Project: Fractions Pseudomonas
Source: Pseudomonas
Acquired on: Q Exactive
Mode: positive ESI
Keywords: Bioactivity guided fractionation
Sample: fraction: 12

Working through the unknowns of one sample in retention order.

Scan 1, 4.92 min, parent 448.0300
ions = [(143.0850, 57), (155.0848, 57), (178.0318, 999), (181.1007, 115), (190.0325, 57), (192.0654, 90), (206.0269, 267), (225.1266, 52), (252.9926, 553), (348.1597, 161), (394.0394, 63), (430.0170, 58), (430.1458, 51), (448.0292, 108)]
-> By mass alone: 155.0848 C12H11+, 143.0850 C11H11+. No formula scored well. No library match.

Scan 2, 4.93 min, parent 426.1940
ions = [(98.0600, 104, "C5H8NO+"), (126.0548, 562, "C6H8NO2+"), (130.0650, 400, "C9H8N+"), (144.0653, 593, "C6H10NO3+"), (144.0805, 113, "C10H10N+"), (172.0756, 120, "C11H10NO+"), (211.0422, 339, "C10H11O3S+"), (239.0734, 999, "C12H15O3S+ loss of C9H17NO3"), (249.1845, 118, "C16H25O2+ loss of C5H7NO4S"), (261.1845, 200, "C17H25O2+ loss of C4H7NO4S"), (291.1948, 170, "C18H27O3+ loss of C3H5NO3S"), (309.1511, 571, "C17H25O3S+ loss of C4H7NO3"), (390.2427, 114), (408.1830, 100, "C21H30NO5S+ loss of H2O")]
-> Ion C21H32NO6S+, likely [M+H]+ of C21H31NO6S; structure open.

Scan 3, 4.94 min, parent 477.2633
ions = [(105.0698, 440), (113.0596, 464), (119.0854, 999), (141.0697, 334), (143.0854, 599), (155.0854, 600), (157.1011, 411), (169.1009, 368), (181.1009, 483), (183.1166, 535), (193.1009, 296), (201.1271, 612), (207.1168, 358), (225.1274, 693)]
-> Candidate ion formulas, none certain: C30H37O5+ (100% of fragment height); C23H42O8P+ (100% of fragment height). If C30H37O5+: fragment formulas: 225.1274 C16H17O+, 207.1168 C16H15+, 201.1271 C14H17O+, 193.1009 C15H13+, 183.1166 C14H15+, 181.1009 C14H13+, 169.1009 C13H13+, 157.1011 C12H13+, 155.0854 C12H11+, 143.0854 C11H11+, 141.0697 C11H9+, 119.0854 C9H11+, 113.0596 C6H9O2+, 105.0698 C8H9+. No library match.

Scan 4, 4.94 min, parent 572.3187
ions = [(85.0284, 999, "C4H5O2+"), (129.0697, 403, "C10H9+"), (141.0696, 564, "C11H9+"), (143.0854, 779, "C11H11+"), (155.0853, 465, "C12H11+"), (157.0649, 299, "C11H9O+"), (159.0803, 438, "C11H11O+"), (175.0751, 348, "C11H11O2+"), (181.1010, 538, "C14H13+"), (183.1167, 533, "C14H15+"), (197.0958, 404, "C14H13O+"), (197.1324, 331, "C15H17+"), (243.1376, 539, "C16H19O2+"), (320.1236, 566, "C17H20O6+•")]
-> Ion C32H46NO8+, likely [M+NH4]+ of C32H42O8; structure open.

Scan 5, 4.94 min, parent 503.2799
ions = [(129.0696, 547, "C10H9+"), (141.0697, 999, "C11H9+"), (143.0854, 977, "C11H11+"), (155.0854, 826, "C12H11+"), (157.1013, 465, "C12H13+"), (181.1011, 756, "C14H13+"), (195.1167, 534, "C15H15+"), (197.1323, 473, "C15H17+"), (207.1165, 663, "C16H15+"), (225.1273, 610, "C16H17O+"), (253.0290, 752), (449.2468, 784, "C32H33O2+ loss of 3 H2O"), (467.2577, 956, "C32H35O3+ loss of 2 H2O"), (485.2691, 910, "C32H37O4+ loss of H2O")]
-> Tentative composition C32H39O5+.

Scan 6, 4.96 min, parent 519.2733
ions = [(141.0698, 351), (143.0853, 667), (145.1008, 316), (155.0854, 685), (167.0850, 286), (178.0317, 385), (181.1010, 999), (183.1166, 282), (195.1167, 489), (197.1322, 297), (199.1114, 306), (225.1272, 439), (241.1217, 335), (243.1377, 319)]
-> Candidate ion formulas, none certain: C32H39O6+ (95% of fragment height). If C32H39O6+: main product ions: 243.1377 C16H19O2+, 241.1217 C16H17O2+, 225.1272 C16H17O+, 199.1114 C14H15O+, 197.1322 C15H17+, 195.1167 C15H15+, 183.1166 C14H15+, 181.1010 C14H13+, 167.0850 C13H11+, 155.0854 C12H11+, 145.1008 C11H13+, 143.0853 C11H11+, 141.0698 C11H9+. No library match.

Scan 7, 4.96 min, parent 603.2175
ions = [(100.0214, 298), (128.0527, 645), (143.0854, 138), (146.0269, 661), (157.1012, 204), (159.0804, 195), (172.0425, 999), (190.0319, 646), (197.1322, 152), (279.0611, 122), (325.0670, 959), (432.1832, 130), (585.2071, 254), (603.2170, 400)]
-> Mass differences fit H2O to 585.2071. By mass alone: 157.1012 C12H13+, 143.0854 C11H11+. No formula scored well. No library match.

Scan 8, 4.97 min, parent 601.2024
ions = [(100.0214, 127, "C4H6NS+"), (128.0527, 419, "C6H10NS+"), (141.0695, 67, "C11H9+"), (146.0269, 261, "C5H8NO2S+"), (155.0853, 92, "C12H11+"), (169.1011, 103, "C13H13+"), (172.0425, 478, "C7H10NO2S+"), (185.0959, 59, "C13H13O+"), (190.0318, 318, "C10H8NOS+"), (197.0958, 113), (325.0671, 999), (539.1660, 73, "C28H31N2O5S2+ loss of C2H6O2"), (583.1920, 74, "C30H35N2O6S2+ loss of H2O"), (601.2019, 99, "precursor")]
-> Tentative composition C30H37N2O7S2+.

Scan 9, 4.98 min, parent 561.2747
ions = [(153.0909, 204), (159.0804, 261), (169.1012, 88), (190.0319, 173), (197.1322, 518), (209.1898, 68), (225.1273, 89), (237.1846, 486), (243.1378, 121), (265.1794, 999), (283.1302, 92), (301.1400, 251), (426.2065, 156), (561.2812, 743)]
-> By mass alone: 169.1012 C13H13+. No formula scored well. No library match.

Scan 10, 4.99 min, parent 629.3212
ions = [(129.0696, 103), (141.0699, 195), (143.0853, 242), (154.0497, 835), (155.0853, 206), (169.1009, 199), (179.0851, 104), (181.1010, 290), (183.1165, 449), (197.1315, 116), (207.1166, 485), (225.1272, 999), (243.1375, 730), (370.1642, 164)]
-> By mass alone: 169.1009 C13H13+, 155.0853 C12H11+, 143.0853 C11H11+, 141.0699 C11H9+, 129.0696 C10H9+. No formula scored well. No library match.

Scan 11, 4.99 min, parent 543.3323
ions = [(97.0648, 59, "C6H9O+"), (141.0697, 48, "C11H9+"), (153.0908, 154, "C9H13O2+"), (155.0855, 51, "C12H11+"), (159.0802, 178, "C11H11O+"), (169.1012, 65, "C13H13+"), (197.1322, 376, "C15H17+"), (207.1163, 46, "C16H15+"), (209.1900, 59, "C14H25O+"), (225.1275, 78, "C16H17O+"), (237.1848, 430, "C15H25O2+"), (243.1377, 105, "C16H19O2+"), (265.1794, 999, "C16H25O3+"), (283.1907, 42, "C16H27O4+")]
-> Tentative composition C32H47O7+.

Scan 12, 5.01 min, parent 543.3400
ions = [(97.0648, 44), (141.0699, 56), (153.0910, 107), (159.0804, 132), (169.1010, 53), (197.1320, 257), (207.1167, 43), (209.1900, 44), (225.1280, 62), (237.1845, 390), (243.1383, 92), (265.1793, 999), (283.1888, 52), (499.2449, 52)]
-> By mass alone: 169.1010 C13H13+, 141.0699 C11H9+. Candidate ion formulas, none certain: C25H51O12+ (94% of fragment height). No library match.

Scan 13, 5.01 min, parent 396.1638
ions = [(120.0443, 102, "C7H6NO+"), (137.0054, 236, "C7H5OS+"), (173.0597, 110, "C11H9O2+"), (176.0706, 60, "C10H10NO2+"), (178.0323, 71, "C9H8NOS+"), (197.2011, 52), (198.2044, 41), (244.1453, 117, "C16H20O2+•"), (260.1640, 109, "C16H22NO2+ loss of C7H4OS"), (277.0195, 100), (277.1248, 94, "C16H21O2S+ loss of C7H5NO"), (362.1749, 64, "C23H24NO3+ loss of H2S"), (378.3547, 76), (396.1622, 999, "precursor")]
-> Ion C23H26NO3S+, likely [M+H]+ of C23H25NO3S; structure open.

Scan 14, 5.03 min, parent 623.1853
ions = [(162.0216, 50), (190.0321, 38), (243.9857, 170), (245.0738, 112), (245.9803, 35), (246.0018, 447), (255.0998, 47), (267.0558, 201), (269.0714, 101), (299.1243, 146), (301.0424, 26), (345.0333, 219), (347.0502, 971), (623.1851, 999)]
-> Candidate ion formulas, none certain: C29H32N2NaO12+ (97% of fragment height). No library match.

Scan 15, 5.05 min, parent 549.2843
ions = [(78.9478, 39), (91.9081, 36), (91.9399, 36), (141.0700, 39), (155.0842, 39), (175.8634, 40), (226.1306, 50), (239.2001, 999, "C15H27O2+"), (265.2166, 95, "C17H29O2+"), (293.2099, 399), (311.2199, 78), (465.1872, 93, "C25H30NaO7+ loss of C6H12"), (531.8033, 52), (549.2784, 491, "precursor")]
-> Tentative composition C31H42NaO7+. This ion alone may not settle the call.

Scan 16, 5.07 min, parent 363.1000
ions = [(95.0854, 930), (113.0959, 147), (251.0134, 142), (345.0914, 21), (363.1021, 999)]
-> By mass alone: 113.0959 C7H13O+, 95.0854 C7H11+. Candidate ion formulas, none certain: C25H15O3+ (100% of fragment height); C20H16ClN4O+ (100% of fragment height). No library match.

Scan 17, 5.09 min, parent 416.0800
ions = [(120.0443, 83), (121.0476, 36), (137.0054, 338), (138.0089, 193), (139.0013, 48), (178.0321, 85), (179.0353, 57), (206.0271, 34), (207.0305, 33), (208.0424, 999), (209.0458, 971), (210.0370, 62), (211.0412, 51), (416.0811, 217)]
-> Ion C20H19N2O4S2+, likely [M+H]+ of C20H18N2O4S2; structure open. The selected precursor is its M+1 isotope peak.

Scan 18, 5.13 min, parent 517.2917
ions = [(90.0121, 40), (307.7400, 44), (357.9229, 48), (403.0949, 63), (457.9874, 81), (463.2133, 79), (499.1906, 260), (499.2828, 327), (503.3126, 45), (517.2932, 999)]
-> Tentative composition C31H42NaO5+. This ion alone may not settle the call.

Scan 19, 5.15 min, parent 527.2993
ions = [(85.1011, 164, "C6H13+"), (141.0697, 154, "C11H9+"), (155.0853, 424, "C12H11+"), (167.0855, 110, "C13H11+"), (177.0912, 156, "C11H13O2+"), (179.1065, 73, "C11H15O2+"), (185.0960, 166, "C13H13O+"), (189.0906, 404, "C12H13O2+"), (201.0909, 137, "C13H13O2+"), (259.1688, 999, "C17H23O2+"), (261.1844, 129, "C17H25O2+"), (277.1785, 283, "C17H25O3+"), (289.1764, 96), (291.1953, 129, "C18H27O3+")]
-> Tentative composition C31H43O7+.

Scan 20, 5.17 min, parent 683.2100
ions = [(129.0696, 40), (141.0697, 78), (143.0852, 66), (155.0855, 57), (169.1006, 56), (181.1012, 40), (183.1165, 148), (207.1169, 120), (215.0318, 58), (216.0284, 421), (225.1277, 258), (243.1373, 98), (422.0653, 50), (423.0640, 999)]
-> By mass alone: 169.1006 C13H13+, 155.0855 C12H11+, 143.0852 C11H11+, 141.0697 C11H9+. No formula scored well. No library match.

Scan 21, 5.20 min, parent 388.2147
ions = [(85.1012, 121, "C6H13+"), (113.0960, 126, "C7H13O+"), (134.0269, 165, "C4H8NO2S+"), (144.0840, 681, "C7H14NS+"), (145.1225, 112, "C8H17O2+"), (146.0271, 111, "C5H8NO2S+"), (170.0998, 77, "C9H16NS+"), (172.0791, 185, "C8H14NOS+"), (201.0816, 211), (216.1054, 375, "C10H18NO2S+ loss of C9H16O3"), (284.1659, 136), (310.1815, 101), (356.1888, 999, "C18H30NO4S+ loss of CH4O"), (388.2132, 138, "precursor")]
-> Tentative composition C19H34NO5S+.

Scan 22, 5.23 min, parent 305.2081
ions = [(85.1011, 69, "C6H13+"), (89.0600, 67), (90.9768, 129), (91.0541, 852, "C7H7+"), (91.9362, 62), (92.0576, 344), (101.0598, 551, "C5H9O2+"), (105.0703, 91, "C8H9+"), (129.0545, 555, "C6H9O3+ loss of C11H21Na"), (212.2379, 293), (213.2402, 422), (245.0990, 235), (273.0943, 488), (305.2083, 999, "precursor")]
-> Tentative composition C17H30NaO3+. This ion alone may not settle the call.

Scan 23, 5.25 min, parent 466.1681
ions = [(121.0286, 40, "C7H5O2+"), (150.0372, 28), (178.0320, 999, "C9H8NOS+"), (211.1119, 20), (222.0218, 759, "C10H8NO3S+"), (300.1402, 25), (311.1100, 38), (318.1516, 167, "C18H24NO2S+ loss of C8H4O3"), (420.1628, 31), (466.1662, 52, "precursor")]
-> Tentative composition C26H28NO5S+. This scan alone may not settle the call.

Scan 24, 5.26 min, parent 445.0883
ions = [(137.0056, 670, "C7H5OS+"), (178.0322, 252, "C9H8NOS+"), (199.0737, 89), (206.0270, 266, "C10H8NO2S+"), (207.0349, 48), (208.0421, 999, "C10H10NO2S+"), (222.0575, 115, "C11H12NO2S+"), (238.0526, 82, "C11H12NO3S+"), (282.0574, 51, "C16H12NO2S+ loss of C5H9NO3S"), (300.1645, 74), (347.1113, 71), (355.2603, 201), (413.0655, 74), (445.0875, 256, "precursor")]
-> Tentative composition C21H21N2O5S2+.

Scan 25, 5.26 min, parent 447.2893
ions = [(135.0436, 38), (177.0909, 375, "C11H13O2+"), (189.0907, 119, "C12H13O2+"), (203.1070, 40), (208.0422, 98), (219.1375, 76, "C14H19O2+"), (220.0421, 111), (230.0268, 321), (261.1845, 999, "C17H25O2+ loss of C13H14O"), (262.0539, 148), (263.0137, 38), (273.1840, 42, "C18H25O2+ loss of C12H14O"), (291.1949, 899, "C18H27O3+ loss of C12H12"), (429.1493, 301)]
-> Tentative composition C30H39O3+.

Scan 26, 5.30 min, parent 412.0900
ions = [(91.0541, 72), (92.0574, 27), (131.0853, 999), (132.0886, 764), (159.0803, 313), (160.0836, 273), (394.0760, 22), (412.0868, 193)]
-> By mass alone: 131.0853 C10H11+, 91.0541 C7H7+. Candidate ion formulas, none certain: C21H15N3NaO5+ (96% of fragment height); C21H13F3N3O3+ (96% of fragment height). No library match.

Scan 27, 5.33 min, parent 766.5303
ions = [(85.1013, 218, "C6H13+"), (87.0439, 269, "C4H7O2+"), (89.0597, 999, "C4H9O2+"), (121.0645, 139, "C8H9O+"), (131.0699, 128, "C6H11O3+"), (133.0858, 577, "C6H13O3+"), (147.0811, 66, "C10H11O+"), (149.0959, 56, "C10H13O+"), (165.0911, 103, "C10H13O2+"), (177.1125, 187, "C8H17O4+"), (190.0324, 96), (247.2060, 245, "C17H27O+"), (291.2319, 294, "C19H31O2+"), (424.1936, 349)]
-> [M+NH4]+ of C39H72O13; a weak lead is CCCCCCCCCc1ccc(OCCOCCOCCOCCOCCOCCOCCOCCOCCOCCOCCOCCO)cc1 or something close to it.
Possible structures for C39H72O13 [M+NH4]+ (probability): CCCCCCCCCc1ccc(OCCOCCOCCOCCOCCOCCOCCOCCOCCOCCOCCOCCO)cc1 20%; CCCCCCC(C)(C)c1ccc(OCCOCCOCCOCCOCCOCCOCCOCCOCCOCCOCCOCCO)cc1 4%; other 76%

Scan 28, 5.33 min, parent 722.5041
ions = [(85.1012, 236, "C6H13+"), (87.0441, 270, "C4H7O2+"), (89.0597, 999, "C4H9O2+"), (121.0647, 167, "C8H9O+"), (131.0701, 88, "C6H11O3+"), (133.0858, 662, "C6H13O3+"), (135.0802, 59, "C9H11O+"), (147.0804, 120, "C10H11O+"), (149.0956, 56, "C10H13O+"), (165.0909, 88, "C10H13O2+"), (177.1122, 186, "C8H17O4+"), (247.2050, 229, "C17H27O+"), (291.2314, 324, "C19H31O2+"), (722.5002, 31, "precursor")]
-> [M+NH4]+ of C37H68O12; a weak lead is CCCCCCCCCc1ccc(OCCOCCOCCOCCOCCOCCOCCOCCOCCOCCOCCO)cc1 or something close to it.
Possible structures for C37H68O12 [M+NH4]+ (probability): CCCCCCCCCc1ccc(OCCOCCOCCOCCOCCOCCOCCOCCOCCOCCOCCO)cc1 26%; CCCCCCC(C)(C)c1ccc(OCCOCCOCCOCCOCCOCCOCCOCCOCCOCCOCCO)cc1 11%; CCC(C)CCC(CC)c1ccc(OCCOCCOCCOCCOCCOCCOCCOCCOCCOCCOCCO)cc1 6%; other 57%

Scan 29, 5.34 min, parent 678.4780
ions = [(85.1012, 205, "C6H13+"), (87.0440, 219, "C4H7O2+"), (89.0597, 999, "C4H9O2+"), (121.0645, 141, "C8H9O+"), (131.0699, 82, "C6H11O3+"), (133.0858, 713, "C6H13O3+"), (147.0801, 110, "C10H11O+"), (149.0959, 110, "C10H13O+"), (165.0909, 73, "C10H13O2+"), (177.1115, 179, "C8H17O4+"), (247.2055, 272, "C17H27O+"), (291.2320, 279, "C19H31O2+"), (335.2571, 65, "C21H35O3+"), (661.4486, 72, "C35H65O11+ loss of NH3")]
-> [M+NH4]+ of C35H64O11; a weak lead is CCCCCCCCCc1ccc(OCCOCCOCCOCCOCCOCCOCCOCCOCCOCCO)cc1 or something close to it. Class: Phenol ethers.
Possible structures for C35H64O11 [M+NH4]+ (probability): CCCCCCCCCc1ccc(OCCOCCOCCOCCOCCOCCOCCOCCOCCOCCO)cc1 10%; CCCCCCC(C)(C)c1ccc(OCCOCCOCCOCCOCCOCCOCCOCCOCCOCCO)cc1 10%; CC(C)CC(C)CC(C)c1ccc(OCCOCCOCCOCCOCCOCCOCCOCCOCCOCCO)cc1 6%; other 74%
